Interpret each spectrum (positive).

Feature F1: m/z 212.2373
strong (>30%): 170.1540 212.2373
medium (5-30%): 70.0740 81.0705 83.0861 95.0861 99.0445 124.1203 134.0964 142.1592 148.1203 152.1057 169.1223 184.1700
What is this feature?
Composition C14H30N+; not identified further. This ion alone may not settle the call. Some main peaks are unassigned, so the spectrum may be mixed. RT = 566 s

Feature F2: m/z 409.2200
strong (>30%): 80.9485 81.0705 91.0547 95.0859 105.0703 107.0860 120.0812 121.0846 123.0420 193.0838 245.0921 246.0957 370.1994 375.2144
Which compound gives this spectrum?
Fragments with one fitting formula: 120.0812 C8H10N+, 107.0860 C8H11+, 105.0703 C8H9+, 95.0859 C7H11+, 91.0547 C7H7+, 81.0705 C6H9+. Possible markers: 120.0812 (phenylalanine immonium), 91.0547 (benzyl or tropylium). RT = 593 s

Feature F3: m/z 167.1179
strong (>30%): 97.0401 [C4H5N2O+] 121.0844 167.1181 [precursor]
medium (5-30%): 71.0862 [C5H11+] 79.0548 [C6H7+] 84.9603 93.0704 [C7H9+] 104.0578 107.0859 [C8H11+] 109.0651 [C7H9O+] 120.0810 [C8H10N+] 120.9810 121.1013 149.0961
Best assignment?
C9H15N2O+; most likely C9H14N2O as [M+H]+. No structure assigned. Estimated probability 0.88. RT = 558 s

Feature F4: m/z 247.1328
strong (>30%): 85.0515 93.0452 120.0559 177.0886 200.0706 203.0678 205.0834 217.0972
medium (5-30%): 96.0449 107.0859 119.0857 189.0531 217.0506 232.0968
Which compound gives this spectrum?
Fragments with one fitting formula: 119.0857 C9H11+, 107.0859 C8H11+, 96.0449 C5H6NO+. RT = 552 s

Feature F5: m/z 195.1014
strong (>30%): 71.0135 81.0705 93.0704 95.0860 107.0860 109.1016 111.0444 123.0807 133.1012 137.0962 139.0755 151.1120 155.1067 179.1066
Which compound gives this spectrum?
Losses from the precursor: CO2 to 151.1120, C3H2O3 to 109.1016. Fragments with one fitting formula: 155.1067 C9H15O2+, 151.1120 C10H15O+, 137.0962 C9H13O+, 133.1012 C10H13+, 123.0807 C8H11O+, 111.0444 C6H7O2+, 109.1016 C8H13+, 107.0860 C8H11+, 95.0860 C7H11+, 93.0704 C7H9+, 81.0705 C6H9+, 71.0135 C3H3O2+. RT = 556 s

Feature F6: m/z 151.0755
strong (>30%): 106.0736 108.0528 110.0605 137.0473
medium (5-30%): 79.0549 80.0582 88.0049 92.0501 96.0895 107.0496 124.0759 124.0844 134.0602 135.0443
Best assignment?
Best ion formula, uncertain: C9H11O2+. Some main peaks are unassigned, so the spectrum may be mixed. RT = 543 s

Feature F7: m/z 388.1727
strong (>30%): 177.0547 [C10H9O3+] 248.0895 310.0896 326.1729 [C15H24N3O5+] 388.1739 [precursor]
medium (5-30%): 81.0705 [C6H9+] 95.0861 [C7H11+] 105.0703 [C8H9+] 256.2640 292.0791 [C9H14N3O8+] 306.3152 342.1693 352.3210 370.1631
What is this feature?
C16H26N3O8+; most likely C16H25N3O8 as [M+H]+. No structure assigned. Class: Carboxylic acids and derivatives. This scan alone may not settle the call. Estimated probability 0.82. RT = 573 s

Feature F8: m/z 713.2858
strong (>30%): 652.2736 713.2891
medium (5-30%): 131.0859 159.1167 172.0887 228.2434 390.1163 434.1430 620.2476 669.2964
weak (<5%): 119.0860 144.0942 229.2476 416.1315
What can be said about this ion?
Losses from the precursor: CO2 to 669.2964. Fragments with one fitting formula: 131.0859 C10H11+, 119.0860 C9H11+. RT = 584 s

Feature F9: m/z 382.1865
strong (>30%): 93.0703 [C7H9+] 95.0860 [C7H11+] 97.0653 [C6H9O+] 123.0805 [C8H11O+] 126.0552 [C6H8NO2+] 138.0186 [C6H4NO3+] 138.0914 [C8H12NO+] 154.0499 [C7H8NO3+] 232.0968 [C13H14NO3+] 242.1021 [C11H16NO5+] 248.1282 [C14H18NO3+] 307.1542 [C17H23O5+] 364.1752 [C19H26NO6+] 382.1822
Annotation?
C19H28NO7+; most likely C19H27NO7 as [M+H]+. No structure assigned. Estimated probability 0.76. RT = 570 s

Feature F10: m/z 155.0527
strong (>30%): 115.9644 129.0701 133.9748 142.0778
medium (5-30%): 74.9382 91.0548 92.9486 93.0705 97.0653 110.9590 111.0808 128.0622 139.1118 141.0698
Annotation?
Fragments with one fitting formula: 97.0653 C6H9O+, 93.0705 C7H9+, 91.0548 C7H7+. RT = 545 s

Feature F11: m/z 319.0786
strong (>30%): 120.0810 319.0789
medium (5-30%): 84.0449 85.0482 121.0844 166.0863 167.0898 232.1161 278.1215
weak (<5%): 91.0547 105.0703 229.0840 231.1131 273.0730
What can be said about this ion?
Fragments with one fitting formula: 105.0703 C8H9+, 91.0547 C7H7+, 84.0449 C4H6NO+. Possible markers: 84.0449 (glutamate or glutamine fragment). RT = 552 s

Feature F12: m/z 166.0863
strong (>30%): 109.0288 [C6H5O2+] 126.0552 [C6H8NO2+] 127.0392 127.0729
medium (5-30%): 81.0342 [C5H5O+] 81.0706 [C6H9+] 84.9603 98.0605 [C5H8NO+] 100.0397 [C4H6NO2+] 108.0893 109.1016 122.0966 [C8H12N+] 122.1049 150.0538
What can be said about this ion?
Best ion formula, uncertain: C9H12NO2+. Estimated probability 0.63. RT = 589 s

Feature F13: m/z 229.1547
strong (>30%): 81.0705 [C6H9+] 123.1170 [C9H15+] 141.0658 [C6H9N2O2+] 141.1274 [C9H17O+] 158.1540 [C9H20NO+] 166.1227 [C10H16NO+] 184.1333 [C10H18NO2+] 229.1574 [precursor]
medium (5-30%): 70.0658 [C4H8N+] 85.0654 [C5H9O+] 97.1017 [C7H13+] 107.0859 [C8H11+] 109.1015 [C8H13+] 135.0806 [C9H11O+]
Which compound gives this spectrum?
Best ion formula, uncertain: C11H21N2O3+. Estimated probability 0.86. RT = 548 s

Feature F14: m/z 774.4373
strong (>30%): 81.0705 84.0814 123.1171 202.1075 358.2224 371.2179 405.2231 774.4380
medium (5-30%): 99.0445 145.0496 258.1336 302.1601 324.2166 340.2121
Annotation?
Fragments with one fitting formula: 123.1171 C9H15+, 99.0445 C5H7O2+, 84.0814 C5H10N+, 81.0705 C6H9+. Possible markers: 84.0814 (lysine or pipecolate immonium). RT = 571 s

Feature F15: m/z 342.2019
strong (>30%): 86.0970 [C5H12N+] 123.0420 141.1025 [C7H13N2O+] 211.1085 [C10H15N2O3+] 212.1115 255.1201
medium (5-30%): 70.0659 [C4H8N+] 81.0704 [C6H9+] 87.1002 95.0862 [C7H11+] 116.0708 [C5H10NO2+] 142.1056 183.0634 [C7H9N3O3+•] 197.1294 [C10H17N2O2+]
Identity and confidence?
Best ion formula, uncertain: C16H28N3O5+. This spectrum alone may not be enough to confirm it. Estimated probability 0.54. RT = 559 s

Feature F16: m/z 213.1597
strong (>30%): 81.0706 [C6H9+] 83.0861 [C6H11+] 85.0654 [C5H9O+] 86.0970 [C5H12N+] 91.0548 [C7H7+] 95.0860 [C7H11+] 101.0600 [C5H9O2+] 105.0704 [C8H9+] 115.0393 120.0811 [C8H10N+] 123.0807 [C8H11O+] 169.1003 174.1280 200.0584
What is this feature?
Best ion formula, uncertain: C11H21N2O2+. This scan alone may not settle the call. Estimated probability 0.78. RT = 545 s

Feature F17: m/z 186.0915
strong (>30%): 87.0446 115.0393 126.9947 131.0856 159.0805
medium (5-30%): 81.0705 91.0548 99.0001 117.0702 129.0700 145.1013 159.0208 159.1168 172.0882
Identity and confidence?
Best ion formula, uncertain: C12H12NO+. This ion alone may not settle the call. Some main peaks are unassigned, so the spectrum may be mixed. RT = 590 s

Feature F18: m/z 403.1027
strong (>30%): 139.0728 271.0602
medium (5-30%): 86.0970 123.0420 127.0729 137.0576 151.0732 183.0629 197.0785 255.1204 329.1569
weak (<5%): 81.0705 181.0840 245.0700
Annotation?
Losses from the precursor: C5H8O4 to 271.0602. Fragments with one fitting formula: 86.0970 C5H12N+. RT = 546 s

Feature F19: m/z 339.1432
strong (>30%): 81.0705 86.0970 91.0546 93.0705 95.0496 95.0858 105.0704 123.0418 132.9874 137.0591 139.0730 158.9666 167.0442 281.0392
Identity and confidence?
Fragments with one fitting formula: 105.0704 C8H9+, 95.0858 C7H11+, 95.0496 C6H7O+, 93.0705 C7H9+, 91.0546 C7H7+, 86.0970 C5H12N+, 81.0705 C6H9+. Possible markers: 91.0546 (benzyl or tropylium), 86.0970 (leucine or isoleucine immonium). RT = 550 s

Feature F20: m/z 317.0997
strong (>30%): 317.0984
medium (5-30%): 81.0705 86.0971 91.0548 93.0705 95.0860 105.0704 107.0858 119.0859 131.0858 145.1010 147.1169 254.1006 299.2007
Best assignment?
Fragments with one fitting formula: 147.1169 C11H15+, 131.0858 C10H11+, 119.0859 C9H11+, 107.0858 C8H11+, 105.0704 C8H9+, 95.0860 C7H11+, 93.0705 C7H9+, 91.0548 C7H7+, 86.0971 C5H12N+, 81.0705 C6H9+. Possible markers: 91.0548 (benzyl or tropylium), 86.0971 (leucine or isoleucine immonium). RT = 586 s

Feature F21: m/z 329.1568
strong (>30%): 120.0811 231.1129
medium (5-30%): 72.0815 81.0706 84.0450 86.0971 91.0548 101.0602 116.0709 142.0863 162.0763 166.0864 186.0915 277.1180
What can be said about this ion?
Fragments with one fitting formula: 162.0763 C6H12NO4+, 142.0863 C7H12NO2+, 120.0811 C8H10N+, 116.0709 C5H10NO2+, 101.0602 C5H9O2+, 91.0548 C7H7+, 86.0971 C5H12N+, 84.0450 C4H6NO+, 72.0815 C4H10N+. Possible markers: 120.0811 (phenylalanine immonium), 84.0450 (glutamate or glutamine fragment). RT = 544 s

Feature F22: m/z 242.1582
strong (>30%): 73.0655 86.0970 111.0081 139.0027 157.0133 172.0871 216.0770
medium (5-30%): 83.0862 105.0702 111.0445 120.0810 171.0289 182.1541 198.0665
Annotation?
Fragments with one fitting formula: 86.0970 C5H12N+, 83.0862 C6H11+, 73.0655 C4H9O+. Possible markers: 86.0970 (leucine or isoleucine immonium). RT = 544 s

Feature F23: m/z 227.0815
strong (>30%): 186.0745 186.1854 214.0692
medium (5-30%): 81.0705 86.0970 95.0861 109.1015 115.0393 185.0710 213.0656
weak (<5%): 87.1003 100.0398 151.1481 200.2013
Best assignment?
Composition C13H11N2O2+; not identified further. This scan alone may not settle the call. Some main peaks are unassigned, so the spectrum may be mixed. RT = 550 s

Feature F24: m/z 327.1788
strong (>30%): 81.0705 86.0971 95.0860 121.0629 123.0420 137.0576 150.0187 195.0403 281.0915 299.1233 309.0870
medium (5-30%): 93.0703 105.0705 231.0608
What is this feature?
Fragments with one fitting formula: 105.0705 C8H9+, 95.0860 C7H11+, 93.0703 C7H9+, 86.0971 C5H12N+, 81.0705 C6H9+. Possible markers: 86.0971 (leucine or isoleucine immonium). RT = 592 s

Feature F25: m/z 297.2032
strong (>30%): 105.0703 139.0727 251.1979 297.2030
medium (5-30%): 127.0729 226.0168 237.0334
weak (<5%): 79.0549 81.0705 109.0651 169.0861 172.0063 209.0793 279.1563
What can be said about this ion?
Losses from the precursor: CH2O2 to 251.1979. RT = 540 s

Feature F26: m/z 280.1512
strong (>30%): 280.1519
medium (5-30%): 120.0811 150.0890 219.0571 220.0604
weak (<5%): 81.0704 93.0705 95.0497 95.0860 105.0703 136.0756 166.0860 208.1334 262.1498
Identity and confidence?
Fragments with one fitting formula: 95.0860 C7H11+, 95.0497 C6H7O+, 93.0705 C7H9+, 81.0704 C6H9+. RT = 600 s

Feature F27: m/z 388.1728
strong (>30%): 248.0894 [C11H15NNaO4+] 310.0898 326.1725 [C18H25NNaO3+] 388.1728 [precursor]
medium (5-30%): 70.0658 [C4H8N+] 81.0705 [C6H9+] 115.0870 237.1721 256.0942 [C13H15NNaO3+] 292.0787 342.1675 [C18H25NNaO4+] 352.1534 352.2483 370.1630 [C19H25NNaO5+]
Identity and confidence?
C19H27NNaO6+; most likely C19H27NO6 as [M+Na]+. No structure assigned. Estimated probability 0.93. RT = 596 s.
Structure candidates for C19H27NO6 [M+Na]+, most likely first: 44% Harzianic acid, CCCC=CC=CC(O)=C1C(=O)C(CC(O)(C(=O)O)C(C)C)N(C)C1=O; 3% CCCC=CC=CC(O)=C1C(=O)NC(CC(O)(C(=O)O)C(C)CC)C1=O (in silico); 53% something else

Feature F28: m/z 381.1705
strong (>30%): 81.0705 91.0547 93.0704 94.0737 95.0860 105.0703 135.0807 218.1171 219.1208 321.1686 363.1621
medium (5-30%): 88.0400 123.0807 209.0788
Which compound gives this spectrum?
Losses from the precursor: H2O to 363.1621. Fragments with one fitting formula: 135.0807 C9H11O+, 123.0807 C8H11O+, 105.0703 C8H9+, 95.0860 C7H11+, 93.0704 C7H9+, 91.0547 C7H7+, 88.0400 C3H6NO2+, 81.0705 C6H9+. Possible markers: 91.0547 (benzyl or tropylium). RT = 587 s

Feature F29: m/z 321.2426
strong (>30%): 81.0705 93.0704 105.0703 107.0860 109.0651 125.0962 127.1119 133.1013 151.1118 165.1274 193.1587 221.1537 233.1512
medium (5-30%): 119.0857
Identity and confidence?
Fragments with one fitting formula: 165.1274 C11H17O+, 151.1118 C10H15O+, 133.1013 C10H13+, 127.1119 C8H15O+, 125.0962 C8H13O+, 119.0857 C9H11+, 109.0651 C7H9O+, 107.0860 C8H11+, 105.0703 C8H9+, 93.0704 C7H9+, 81.0705 C6H9+. RT = 594 s

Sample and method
Study organism: Streptomyces
Acquired on: Q Exactive
Extract: methanol
Project: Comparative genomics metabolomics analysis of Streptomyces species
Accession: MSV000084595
